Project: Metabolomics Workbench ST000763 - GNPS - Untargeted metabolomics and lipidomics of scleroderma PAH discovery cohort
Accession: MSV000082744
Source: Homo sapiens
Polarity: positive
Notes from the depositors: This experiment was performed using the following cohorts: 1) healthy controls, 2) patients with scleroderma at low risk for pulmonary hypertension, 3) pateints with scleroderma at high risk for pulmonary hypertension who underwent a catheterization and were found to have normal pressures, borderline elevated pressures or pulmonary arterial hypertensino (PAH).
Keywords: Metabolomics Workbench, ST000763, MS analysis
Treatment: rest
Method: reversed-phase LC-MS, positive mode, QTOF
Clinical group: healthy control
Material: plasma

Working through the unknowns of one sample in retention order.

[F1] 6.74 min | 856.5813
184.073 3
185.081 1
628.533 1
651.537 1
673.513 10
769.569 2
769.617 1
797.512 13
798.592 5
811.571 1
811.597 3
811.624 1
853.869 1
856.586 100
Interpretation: Ion C48H84NNaO8P+, likely [M+Na]+ of C48H84NO8P; structure open. Class: Glycerophospholipids. (p = 0.89).
Peak formulas, by exact mass: 185.081: C9H13O4+; 797.512: C45H75NaO8P+ (loss of C3H9N); 856.586: precursor

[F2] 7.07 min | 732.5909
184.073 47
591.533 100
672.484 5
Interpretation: Likely the lipid PC O-33:1 (C41H82NO7P, [M+H]+). (p = 0.85).
Peak formulas, by exact mass: 184.073: C5H15NO4P+; 591.533: C38H71O4+

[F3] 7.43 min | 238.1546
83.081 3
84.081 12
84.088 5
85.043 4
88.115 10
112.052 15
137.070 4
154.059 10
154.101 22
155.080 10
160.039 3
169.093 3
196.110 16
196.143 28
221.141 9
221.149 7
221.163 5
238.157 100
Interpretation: Tentative composition C12H20N3O2+. This scan alone may not settle the call.

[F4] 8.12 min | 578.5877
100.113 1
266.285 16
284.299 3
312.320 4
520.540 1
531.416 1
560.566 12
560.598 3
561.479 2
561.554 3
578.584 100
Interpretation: The ion is C38H76NO2+. This scan alone may not settle the call.

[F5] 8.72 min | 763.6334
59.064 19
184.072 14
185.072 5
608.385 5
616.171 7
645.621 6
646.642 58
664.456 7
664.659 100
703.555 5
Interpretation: The ion is C49H83N2O4+. This ion alone may not settle the call.

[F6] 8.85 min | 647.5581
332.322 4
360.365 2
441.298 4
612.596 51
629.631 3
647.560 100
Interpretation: Tentative composition C39H76NaO5+.

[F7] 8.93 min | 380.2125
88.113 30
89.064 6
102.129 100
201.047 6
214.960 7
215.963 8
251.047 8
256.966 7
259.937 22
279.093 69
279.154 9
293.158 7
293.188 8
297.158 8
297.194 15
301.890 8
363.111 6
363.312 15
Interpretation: Low-mass fragments fit 102.129 C6H16N+, 88.113 C5H14N+.

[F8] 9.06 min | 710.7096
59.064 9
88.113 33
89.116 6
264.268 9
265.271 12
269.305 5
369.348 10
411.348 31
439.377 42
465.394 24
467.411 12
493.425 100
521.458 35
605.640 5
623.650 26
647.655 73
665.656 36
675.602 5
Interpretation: Precursor loses C2H7N to 665.656. Low-mass fragments fit 88.113 C5H14N+.

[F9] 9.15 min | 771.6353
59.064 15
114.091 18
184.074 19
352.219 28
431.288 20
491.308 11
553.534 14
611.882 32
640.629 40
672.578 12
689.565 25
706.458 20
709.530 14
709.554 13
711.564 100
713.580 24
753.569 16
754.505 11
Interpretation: Tentative composition C44H88N2O6P+.

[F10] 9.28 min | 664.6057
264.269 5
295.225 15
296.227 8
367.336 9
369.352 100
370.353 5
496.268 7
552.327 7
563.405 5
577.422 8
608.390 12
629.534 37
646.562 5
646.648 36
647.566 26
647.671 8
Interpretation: Tentative composition C45H78NO2+. This scan alone may not settle the call.

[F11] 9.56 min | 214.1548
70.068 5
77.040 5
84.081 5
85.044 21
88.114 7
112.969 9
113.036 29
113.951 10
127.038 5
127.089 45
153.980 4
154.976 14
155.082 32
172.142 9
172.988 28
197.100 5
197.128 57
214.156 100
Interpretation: Tentative composition C10H20N3O2+. The call may need more than this one scan.

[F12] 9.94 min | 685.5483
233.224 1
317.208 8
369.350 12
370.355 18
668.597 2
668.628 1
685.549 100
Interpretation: Likely the lipid CE 18:3;O (C45H74O3, [M+Na]+). (p = 0.76).
Peak formulas, by exact mass: 317.208: C18H30NaO3+; 685.549: precursor

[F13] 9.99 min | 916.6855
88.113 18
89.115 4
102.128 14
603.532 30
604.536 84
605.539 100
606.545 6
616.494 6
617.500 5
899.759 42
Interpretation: Low-mass fragments fit 102.128 C6H16N+, 88.113 C5H14N+.

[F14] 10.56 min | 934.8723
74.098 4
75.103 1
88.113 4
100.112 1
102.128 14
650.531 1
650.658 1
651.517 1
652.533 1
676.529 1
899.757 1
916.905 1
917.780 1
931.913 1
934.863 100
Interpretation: Low-mass fragments fit 102.128 C6H16N+, 100.112 C6H14N+, 88.113 C5H14N+.

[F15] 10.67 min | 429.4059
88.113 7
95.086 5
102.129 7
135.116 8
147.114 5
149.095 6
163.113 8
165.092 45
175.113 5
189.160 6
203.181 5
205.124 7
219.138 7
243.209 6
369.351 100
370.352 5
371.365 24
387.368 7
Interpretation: Tentative composition C30H53O+. This scan alone may not settle the call. (p = 0.78).
Peak formulas, by exact mass: 95.086: C7H11+; 135.116: C10H15+; 149.095: C10H13O+; 163.113: C11H15O+; 175.113: C12H15O+; 369.351: C27H45+ (loss of C3H8O); 371.365: C27H47+ (loss of C3H6O)

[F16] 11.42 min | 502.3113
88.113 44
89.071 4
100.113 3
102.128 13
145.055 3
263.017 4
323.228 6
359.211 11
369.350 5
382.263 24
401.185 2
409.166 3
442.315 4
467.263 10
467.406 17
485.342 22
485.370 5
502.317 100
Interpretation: Low-mass fragments fit 102.128 C6H16N+, 100.113 C6H14N+, 89.071 C3H9N2O+, 88.113 C5H14N+.

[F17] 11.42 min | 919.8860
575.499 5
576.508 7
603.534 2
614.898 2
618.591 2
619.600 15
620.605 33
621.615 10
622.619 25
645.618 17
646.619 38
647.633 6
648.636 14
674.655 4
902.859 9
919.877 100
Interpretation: Tentative composition C59H116NO5+. The selected precursor is its M+1 isotope peak.

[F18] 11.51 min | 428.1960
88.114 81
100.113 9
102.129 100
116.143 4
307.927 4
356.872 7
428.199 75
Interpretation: Low-mass fragments fit 102.129 C6H16N+, 100.113 C6H14N+.

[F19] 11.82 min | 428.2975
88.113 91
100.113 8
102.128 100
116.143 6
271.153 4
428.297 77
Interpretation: Tentative formulas, best first: C23H42NO6+ (score 0.28, explains 62%). Low-mass fragments fit 116.143 C7H18N+, 102.128 C6H16N+, 100.113 C6H14N+, 88.113 C5H14N+.

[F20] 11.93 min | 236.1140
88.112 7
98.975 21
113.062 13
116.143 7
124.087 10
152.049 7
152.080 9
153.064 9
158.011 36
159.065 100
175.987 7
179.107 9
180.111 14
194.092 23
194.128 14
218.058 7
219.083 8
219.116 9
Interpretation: Low-mass fragments fit 116.143 C7H18N+, 88.112 C5H14N+.

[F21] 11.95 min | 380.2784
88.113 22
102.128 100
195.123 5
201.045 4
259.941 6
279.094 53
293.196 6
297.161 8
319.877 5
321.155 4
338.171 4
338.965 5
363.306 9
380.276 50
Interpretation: Low-mass fragments fit 102.128 C6H16N+, 88.113 C5H14N+.

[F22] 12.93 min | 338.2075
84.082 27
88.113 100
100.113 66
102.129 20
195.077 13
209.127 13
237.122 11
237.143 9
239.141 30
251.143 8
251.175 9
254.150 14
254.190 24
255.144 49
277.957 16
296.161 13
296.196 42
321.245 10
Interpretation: Precursor loses C3H6 to 296.161. Low-mass fragments fit 100.113 C6H14N+, 88.113 C5H14N+, 84.082 C5H10N+.

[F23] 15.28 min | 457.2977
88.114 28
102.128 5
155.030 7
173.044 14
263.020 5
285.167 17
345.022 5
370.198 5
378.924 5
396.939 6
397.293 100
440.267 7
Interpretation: Tentative formulas, best first: C22H41N4O6+ (score 0.20, explains 49%).

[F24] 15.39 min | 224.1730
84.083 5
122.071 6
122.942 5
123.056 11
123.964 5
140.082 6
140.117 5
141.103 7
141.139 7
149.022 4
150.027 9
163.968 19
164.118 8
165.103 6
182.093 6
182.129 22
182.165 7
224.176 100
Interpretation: Low-mass fragments fit 141.139 C8H17N2+.

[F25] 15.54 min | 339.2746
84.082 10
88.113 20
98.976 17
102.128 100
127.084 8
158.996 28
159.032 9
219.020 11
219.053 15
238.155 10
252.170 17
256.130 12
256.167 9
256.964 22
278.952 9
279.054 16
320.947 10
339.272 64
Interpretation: Low-mass fragments fit 102.128 C6H16N+, 88.113 C5H14N+.
